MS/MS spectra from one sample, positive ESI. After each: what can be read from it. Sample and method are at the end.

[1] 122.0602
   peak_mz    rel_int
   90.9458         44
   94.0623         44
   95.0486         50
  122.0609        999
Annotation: Composition C7H8NO+; not identified further. Retention time: 2.0 min.

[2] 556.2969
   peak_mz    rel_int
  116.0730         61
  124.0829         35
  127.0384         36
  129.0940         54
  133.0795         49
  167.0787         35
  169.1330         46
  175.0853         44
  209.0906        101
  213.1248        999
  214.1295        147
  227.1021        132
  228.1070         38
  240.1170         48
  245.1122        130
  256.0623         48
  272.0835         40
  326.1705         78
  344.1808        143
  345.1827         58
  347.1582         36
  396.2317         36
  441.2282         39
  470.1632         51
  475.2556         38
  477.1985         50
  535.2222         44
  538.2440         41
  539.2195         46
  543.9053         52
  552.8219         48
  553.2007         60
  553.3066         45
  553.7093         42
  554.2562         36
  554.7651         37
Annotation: Composition C25H42N5O9+; not identified further. A better scan would help confirm this. Retention time: 1.9 min.

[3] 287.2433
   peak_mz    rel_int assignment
  100.0752        659 C5H10NO+
  106.0884         28
  106.9496         54
  112.1096         30
  120.9672         31
  122.0838         41
  137.1062         46
  142.9488         36
  148.1003         29
  156.0767         32
  157.1985         38
  162.0502         55
  163.9760         32
  169.9871        105
  171.1490        984 C9H19N2O+
  172.1465         71
  173.1299         37
  185.0883         30
  189.1568         34
  202.9397         30
  206.0478         32
  217.9746         34
  219.0276         75
  219.1325         29
  220.0695         43
  229.1555         81
  230.0148         29
  231.0226         35
  253.1213         34
  267.0309         41
  268.0562         47
  269.2303         61
  270.0995         36
  270.1553         35
  285.1105         29
  287.2445        999 precursor
Annotation: Tentatively N1,N12-Diacetylspermine, CC(=O)NCCCNCCCCNCCCNC(C)=O (C14H30N4O2, [M+H]+). A better scan would help confirm this. Retention time: 0.3 min.
Chance of each structure for C14H30N4O2 [M+H]+: 0.65 N1,N12-Diacetylspermine, CC(=O)NCCCNCCCCNCCCNC(C)=O | 0.35 not listed

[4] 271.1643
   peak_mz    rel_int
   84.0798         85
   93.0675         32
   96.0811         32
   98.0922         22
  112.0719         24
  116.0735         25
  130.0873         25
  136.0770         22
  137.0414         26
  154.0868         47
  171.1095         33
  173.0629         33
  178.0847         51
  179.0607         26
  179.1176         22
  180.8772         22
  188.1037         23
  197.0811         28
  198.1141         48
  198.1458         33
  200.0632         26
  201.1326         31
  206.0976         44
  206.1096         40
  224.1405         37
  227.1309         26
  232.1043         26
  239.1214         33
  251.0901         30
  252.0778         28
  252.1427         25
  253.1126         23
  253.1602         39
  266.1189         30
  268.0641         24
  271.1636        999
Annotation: Low-mass fragments fit 154.0868 C8H12NO2+, 96.0811 C6H10N+. Retention time: 1.8 min.

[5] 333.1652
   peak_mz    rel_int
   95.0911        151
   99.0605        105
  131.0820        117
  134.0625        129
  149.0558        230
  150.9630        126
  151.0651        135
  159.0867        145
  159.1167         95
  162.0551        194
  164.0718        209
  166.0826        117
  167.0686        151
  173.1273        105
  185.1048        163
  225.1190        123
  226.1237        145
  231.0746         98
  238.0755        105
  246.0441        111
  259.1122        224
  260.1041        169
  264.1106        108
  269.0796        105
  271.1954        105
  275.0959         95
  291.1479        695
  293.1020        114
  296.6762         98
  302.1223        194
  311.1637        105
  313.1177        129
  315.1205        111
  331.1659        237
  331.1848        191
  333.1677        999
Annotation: Mass differences fit CH5N to 302.1223. Low-mass fragments fit 159.1167 C12H15+, 131.0820 C5H11N2O2+. Retention time: 2.5 min.

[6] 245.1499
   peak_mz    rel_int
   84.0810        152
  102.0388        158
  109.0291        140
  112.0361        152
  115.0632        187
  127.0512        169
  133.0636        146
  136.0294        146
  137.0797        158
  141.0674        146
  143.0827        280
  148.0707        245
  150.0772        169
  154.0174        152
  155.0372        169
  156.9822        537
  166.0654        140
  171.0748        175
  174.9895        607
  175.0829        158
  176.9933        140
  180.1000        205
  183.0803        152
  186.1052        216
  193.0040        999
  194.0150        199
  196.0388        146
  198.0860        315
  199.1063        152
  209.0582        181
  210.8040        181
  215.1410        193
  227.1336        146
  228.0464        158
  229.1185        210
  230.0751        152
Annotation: Low-mass fragments fit 150.0772 C6H8N5+, 84.0810 C5H10N+. Commonly read as 84.0810 (lysine or pipecolate immonium), though other structures fit. Retention time: 0.4 min.

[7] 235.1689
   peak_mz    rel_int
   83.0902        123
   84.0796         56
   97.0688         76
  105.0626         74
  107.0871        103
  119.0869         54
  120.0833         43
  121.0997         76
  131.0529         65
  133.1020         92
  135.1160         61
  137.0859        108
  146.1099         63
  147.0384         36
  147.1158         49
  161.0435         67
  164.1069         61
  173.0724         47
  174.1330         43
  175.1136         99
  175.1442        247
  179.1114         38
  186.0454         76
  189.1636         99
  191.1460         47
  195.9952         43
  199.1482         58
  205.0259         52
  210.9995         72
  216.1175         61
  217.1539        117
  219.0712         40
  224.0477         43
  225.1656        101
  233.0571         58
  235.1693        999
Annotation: Mass differences fit 2 H2O to 199.1482, CH2O2 to 189.1636. Low-mass fragments fit 164.1069 C10H14NO+. Retention time: 2.2 min.

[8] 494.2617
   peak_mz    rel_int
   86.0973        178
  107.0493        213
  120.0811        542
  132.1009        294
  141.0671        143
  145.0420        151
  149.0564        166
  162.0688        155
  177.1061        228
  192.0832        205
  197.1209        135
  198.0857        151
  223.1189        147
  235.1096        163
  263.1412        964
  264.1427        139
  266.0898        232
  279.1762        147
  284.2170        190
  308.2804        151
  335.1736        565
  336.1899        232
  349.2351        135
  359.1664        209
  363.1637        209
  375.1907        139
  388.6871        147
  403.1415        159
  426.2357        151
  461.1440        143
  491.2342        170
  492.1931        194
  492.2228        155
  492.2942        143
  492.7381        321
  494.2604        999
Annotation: Low-mass fragments fit 120.0811 C8H10N+, 107.0493 C7H7O+. Commonly read as 120.0811 (phenylalanine immonium), though other structures fit. Retention time: 2.6 min.

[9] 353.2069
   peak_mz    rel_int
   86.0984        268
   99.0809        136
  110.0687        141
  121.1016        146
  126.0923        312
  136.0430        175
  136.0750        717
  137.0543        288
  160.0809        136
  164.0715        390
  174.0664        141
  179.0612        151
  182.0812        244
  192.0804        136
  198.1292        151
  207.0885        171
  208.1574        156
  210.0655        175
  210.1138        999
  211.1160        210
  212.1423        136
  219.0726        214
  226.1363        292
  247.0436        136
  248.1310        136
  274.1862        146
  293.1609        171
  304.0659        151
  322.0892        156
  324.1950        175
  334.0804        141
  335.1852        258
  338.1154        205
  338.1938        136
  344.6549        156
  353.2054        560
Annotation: Low-mass fragments fit 121.1016 C9H13+, 99.0809 C6H11O+. Retention time: 2.6 min.

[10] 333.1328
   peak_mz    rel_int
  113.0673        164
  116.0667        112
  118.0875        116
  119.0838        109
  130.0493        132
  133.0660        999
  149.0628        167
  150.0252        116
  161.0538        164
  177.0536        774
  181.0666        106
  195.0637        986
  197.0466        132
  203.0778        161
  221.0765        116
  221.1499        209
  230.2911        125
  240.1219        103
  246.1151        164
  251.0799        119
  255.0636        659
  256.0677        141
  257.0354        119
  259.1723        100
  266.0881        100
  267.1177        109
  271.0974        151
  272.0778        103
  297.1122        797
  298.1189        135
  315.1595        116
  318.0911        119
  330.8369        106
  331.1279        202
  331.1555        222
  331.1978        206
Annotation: Mass differences fit 2 H2O to 297.1122. Low-mass fragments fit 130.0493 C5H8NO3+. Retention time: 2.8 min.

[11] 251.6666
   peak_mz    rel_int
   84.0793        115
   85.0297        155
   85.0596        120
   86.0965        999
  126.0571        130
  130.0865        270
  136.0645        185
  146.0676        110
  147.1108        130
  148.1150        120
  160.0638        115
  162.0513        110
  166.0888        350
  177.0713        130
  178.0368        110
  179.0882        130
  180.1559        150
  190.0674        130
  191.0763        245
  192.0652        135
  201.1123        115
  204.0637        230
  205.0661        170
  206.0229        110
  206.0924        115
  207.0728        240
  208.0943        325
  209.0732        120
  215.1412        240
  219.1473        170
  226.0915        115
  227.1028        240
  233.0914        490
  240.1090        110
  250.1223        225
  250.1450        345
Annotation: No annotation. Retention time: 1.7 min.

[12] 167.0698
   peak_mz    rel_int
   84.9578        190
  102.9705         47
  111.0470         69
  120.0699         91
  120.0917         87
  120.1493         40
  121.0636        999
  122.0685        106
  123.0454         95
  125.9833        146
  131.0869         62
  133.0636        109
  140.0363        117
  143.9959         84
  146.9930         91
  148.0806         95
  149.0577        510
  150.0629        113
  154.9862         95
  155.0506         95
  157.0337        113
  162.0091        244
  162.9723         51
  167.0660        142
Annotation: Ion C9H11O3+, likely [M+H]+ of C9H10O3; structure open. Retention time: 2.3 min.

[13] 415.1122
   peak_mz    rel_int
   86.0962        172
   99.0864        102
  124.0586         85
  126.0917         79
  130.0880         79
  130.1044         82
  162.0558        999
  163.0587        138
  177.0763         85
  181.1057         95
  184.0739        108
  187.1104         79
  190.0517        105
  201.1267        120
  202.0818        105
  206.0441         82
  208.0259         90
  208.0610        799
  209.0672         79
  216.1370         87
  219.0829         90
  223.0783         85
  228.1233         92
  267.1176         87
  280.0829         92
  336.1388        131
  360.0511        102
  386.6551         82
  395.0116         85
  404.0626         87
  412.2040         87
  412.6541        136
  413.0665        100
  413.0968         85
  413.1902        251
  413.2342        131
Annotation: Possibly a dimer of the ion at 208.0610. Low-mass fragments fit 126.0917 C7H12NO+, 86.0962 C5H12N+. Retention time: 1.8 min.

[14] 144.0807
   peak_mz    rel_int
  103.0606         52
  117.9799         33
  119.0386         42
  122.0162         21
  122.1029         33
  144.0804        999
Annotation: Best ion formula, uncertain: C10H10N+. Retention time: 1.6 min.

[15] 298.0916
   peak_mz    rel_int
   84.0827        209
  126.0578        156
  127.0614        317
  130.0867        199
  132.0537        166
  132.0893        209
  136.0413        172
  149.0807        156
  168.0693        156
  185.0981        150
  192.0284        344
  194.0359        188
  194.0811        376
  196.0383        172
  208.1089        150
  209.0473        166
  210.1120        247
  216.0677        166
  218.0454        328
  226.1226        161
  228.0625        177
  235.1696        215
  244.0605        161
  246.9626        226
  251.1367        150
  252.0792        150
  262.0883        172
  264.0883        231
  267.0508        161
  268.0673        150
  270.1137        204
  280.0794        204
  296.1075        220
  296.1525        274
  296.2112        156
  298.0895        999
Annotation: Best ion formula, uncertain: C13H16NO7+. Retention time: 1.5 min.

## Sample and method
Source: Mus musculus
MS platform: maXis
Preparation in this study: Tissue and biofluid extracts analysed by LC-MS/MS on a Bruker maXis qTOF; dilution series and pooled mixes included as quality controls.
Material: feces
Title: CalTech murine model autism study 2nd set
